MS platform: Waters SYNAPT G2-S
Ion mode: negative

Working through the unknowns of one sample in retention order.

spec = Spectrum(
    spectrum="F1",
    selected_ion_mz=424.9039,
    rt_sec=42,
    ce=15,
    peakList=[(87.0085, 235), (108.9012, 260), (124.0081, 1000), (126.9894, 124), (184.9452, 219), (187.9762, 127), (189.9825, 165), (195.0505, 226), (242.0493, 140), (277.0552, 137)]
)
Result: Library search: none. No confident formula.

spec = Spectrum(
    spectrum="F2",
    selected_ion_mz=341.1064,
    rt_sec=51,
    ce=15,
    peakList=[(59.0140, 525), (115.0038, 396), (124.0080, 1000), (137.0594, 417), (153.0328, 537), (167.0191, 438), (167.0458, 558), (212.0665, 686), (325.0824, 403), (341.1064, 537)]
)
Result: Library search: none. No confident formula.

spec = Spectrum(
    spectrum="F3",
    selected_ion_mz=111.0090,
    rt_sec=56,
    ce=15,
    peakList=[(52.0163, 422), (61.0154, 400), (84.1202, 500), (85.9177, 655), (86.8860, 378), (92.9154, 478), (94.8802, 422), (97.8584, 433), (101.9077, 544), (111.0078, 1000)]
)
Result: Ion formula probably C5H3O3-. Much of the strong signal is not assigned to this ion.

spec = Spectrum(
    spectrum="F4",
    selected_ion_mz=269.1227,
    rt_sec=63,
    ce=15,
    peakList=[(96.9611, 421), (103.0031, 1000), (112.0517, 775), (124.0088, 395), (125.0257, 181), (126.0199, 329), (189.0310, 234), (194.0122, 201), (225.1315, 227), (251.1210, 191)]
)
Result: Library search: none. No confident formula. Losses from the precursor: CO2 to 225.1315.

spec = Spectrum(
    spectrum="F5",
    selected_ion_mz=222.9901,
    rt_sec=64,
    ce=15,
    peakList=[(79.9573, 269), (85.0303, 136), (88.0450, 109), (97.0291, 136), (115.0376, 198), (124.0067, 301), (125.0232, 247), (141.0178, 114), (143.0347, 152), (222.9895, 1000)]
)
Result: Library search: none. No confident formula. Losses from the precursor: SO3 to 143.0347.

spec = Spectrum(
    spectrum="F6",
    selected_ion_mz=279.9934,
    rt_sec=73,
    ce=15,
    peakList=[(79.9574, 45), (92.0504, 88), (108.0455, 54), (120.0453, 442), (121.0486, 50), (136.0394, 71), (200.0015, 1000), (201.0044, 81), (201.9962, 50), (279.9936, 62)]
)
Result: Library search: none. Ranked ion formulas (unconfirmed): C8H10NO6S2- (91% of fragment height).

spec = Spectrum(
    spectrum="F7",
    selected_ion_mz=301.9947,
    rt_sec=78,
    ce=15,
    peakList=[(91.0175, 67), (124.0068, 75, "C2H6NO3S-"), (150.0554, 140), (160.0402, 1000, "C6H7FNO3-"), (162.0189, 358), (176.0352, 70, "C6H7FNO4-"), (177.0335, 68), (204.0283, 152, "C8H5F3NO2- loss of H2O4S"), (222.0395, 86, "C8H7F3NO3- loss of SO3"), (239.9954, 90, "C7H5F3NO3S- loss of CH2O3")]
)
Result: Ion formula probably C8H7F3NO6S-. Another ion of the same compound would help confirm this. (p = 0.69)

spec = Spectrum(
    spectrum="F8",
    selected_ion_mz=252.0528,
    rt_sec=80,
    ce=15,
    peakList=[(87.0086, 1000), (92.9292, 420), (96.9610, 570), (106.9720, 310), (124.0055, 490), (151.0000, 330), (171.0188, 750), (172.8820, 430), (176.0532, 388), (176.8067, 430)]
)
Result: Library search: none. No confident formula.

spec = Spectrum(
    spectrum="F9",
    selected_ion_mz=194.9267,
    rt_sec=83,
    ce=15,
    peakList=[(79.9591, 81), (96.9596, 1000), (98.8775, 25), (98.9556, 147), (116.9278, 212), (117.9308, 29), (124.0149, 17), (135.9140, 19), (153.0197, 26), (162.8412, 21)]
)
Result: Likely inorganic or metal-containing ion. (p = 0.80)

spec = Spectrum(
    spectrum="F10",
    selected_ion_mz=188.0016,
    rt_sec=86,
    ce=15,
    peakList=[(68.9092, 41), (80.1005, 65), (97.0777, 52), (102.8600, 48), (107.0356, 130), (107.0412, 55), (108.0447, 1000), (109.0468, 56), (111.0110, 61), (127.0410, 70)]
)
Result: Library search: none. Ranked ion formulas (unconfirmed): C6H6NO4S- (28% of fragment height). Losses from the precursor: SO3 to 108.0447.

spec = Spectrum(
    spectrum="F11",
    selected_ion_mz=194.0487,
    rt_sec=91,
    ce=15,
    peakList=[(79.9565, 80), (80.9638, 47, "HO3S-"), (86.0597, 36, "C4H8NO-"), (96.9598, 543, "HO4S- loss of C6H11N"), (98.9562, 53), (106.9805, 236, "C2H3O3S- loss of C4H9NO"), (116.9282, 90), (124.0070, 122, "C2H6NO3S- loss of C4H6O"), (128.0701, 43), (194.0489, 1000, "precursor")]
)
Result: Ion formula probably C6H12NO4S-. (p = 0.61)

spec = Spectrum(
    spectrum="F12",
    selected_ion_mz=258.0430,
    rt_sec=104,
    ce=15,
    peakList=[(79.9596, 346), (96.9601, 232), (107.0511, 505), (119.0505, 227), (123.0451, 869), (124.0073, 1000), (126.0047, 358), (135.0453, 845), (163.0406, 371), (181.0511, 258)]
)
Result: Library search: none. Ranked ion formulas (unconfirmed): C10H12NO5S- (81% of fragment height).

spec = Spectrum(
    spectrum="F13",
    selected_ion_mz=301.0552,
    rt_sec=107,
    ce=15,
    peakList=[(71.0139, 138, "C3H3O2-"), (87.0094, 141, "C3H3O3-"), (97.0299, 484, "C5H5O2-"), (99.0091, 440, "C4H3O3-"), (108.0220, 162), (113.0250, 280, "C5H5O3-"), (123.0445, 144, "C7H7O2-"), (125.0245, 1000, "C6H5O3-"), (145.0989, 132), (165.0438, 313)]
)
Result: Ion formula C12H13O9-; adduct and structure open. A better scan would help confirm this. (p = 0.97)

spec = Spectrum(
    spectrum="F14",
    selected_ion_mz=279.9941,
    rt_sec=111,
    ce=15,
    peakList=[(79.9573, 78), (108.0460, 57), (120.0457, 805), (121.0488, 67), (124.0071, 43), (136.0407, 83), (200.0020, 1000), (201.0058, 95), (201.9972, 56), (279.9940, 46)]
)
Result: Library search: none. Ranked ion formulas (unconfirmed): C8H10NO6S2- (87% of fragment height).

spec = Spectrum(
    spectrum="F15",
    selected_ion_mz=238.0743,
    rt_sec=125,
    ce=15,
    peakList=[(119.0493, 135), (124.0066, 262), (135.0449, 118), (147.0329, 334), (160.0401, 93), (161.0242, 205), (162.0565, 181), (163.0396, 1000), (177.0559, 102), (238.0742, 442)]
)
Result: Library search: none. Ranked ion formulas (unconfirmed): C11H12NO5- (64% of fragment height).
